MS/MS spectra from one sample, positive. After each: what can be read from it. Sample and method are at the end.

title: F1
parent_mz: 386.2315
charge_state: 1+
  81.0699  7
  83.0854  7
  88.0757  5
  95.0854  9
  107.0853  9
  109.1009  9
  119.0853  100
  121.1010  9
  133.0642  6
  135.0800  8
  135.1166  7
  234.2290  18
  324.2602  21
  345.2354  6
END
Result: Tentative composition C23H32NO4+. Another ion of the same compound would help confirm this. Confidence 0.61. It comes off at 5.7 min.
Peaks: 81.0699 = C6H9+ | 83.0854 = C6H11+ | 95.0854 = C7H11+ | 107.0853 = C8H11+ | 109.1009 = C8H13+ | 119.0853 = C9H11+ | 121.1010 = C9H13+ | 133.0642 = C9H9O+ | 135.0800 = C9H11O+ | 135.1166 = C10H15+

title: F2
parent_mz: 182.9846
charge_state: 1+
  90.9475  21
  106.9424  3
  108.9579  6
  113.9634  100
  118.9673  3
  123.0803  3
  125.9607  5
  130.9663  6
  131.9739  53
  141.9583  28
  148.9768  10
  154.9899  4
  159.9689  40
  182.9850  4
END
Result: Reads as inorganic or metal-containing ion. Confidence 0.80. It comes off at 5.7 min.

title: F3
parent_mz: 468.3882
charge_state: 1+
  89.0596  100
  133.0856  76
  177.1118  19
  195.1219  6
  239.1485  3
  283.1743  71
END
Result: Ion C24H54NO7+, likely [M+NH4]+ of C24H50O7; structure open. Confidence 0.84. It comes off at 5.7 min.
Ranked candidates for C24H50O7 [M+NH4]+: Hexaethylene glycol monododecyl ether, CCCCCCCCCCCCOCCOCCOCCOCCOCCOCCO 0.38 | CCCCCCCCCCC(C)OCCOCCOCCOCCOCCOCCO (in silico) 0.05 | something else 0.57
Peaks: 195.1219 = C8H19O5+ | 283.1743 = C12H27O7+ loss of C12H27N

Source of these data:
Organism: Homo sapiens
Mass spectrometer: Q Exactive
Study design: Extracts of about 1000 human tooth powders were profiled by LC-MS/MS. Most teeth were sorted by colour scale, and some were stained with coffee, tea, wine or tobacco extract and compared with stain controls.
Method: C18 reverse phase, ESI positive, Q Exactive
Material: tooth powder
Clinical group: no disease reported
Extract: methanol-water (1:1)
Title: phase2 1000 teeth
Accession: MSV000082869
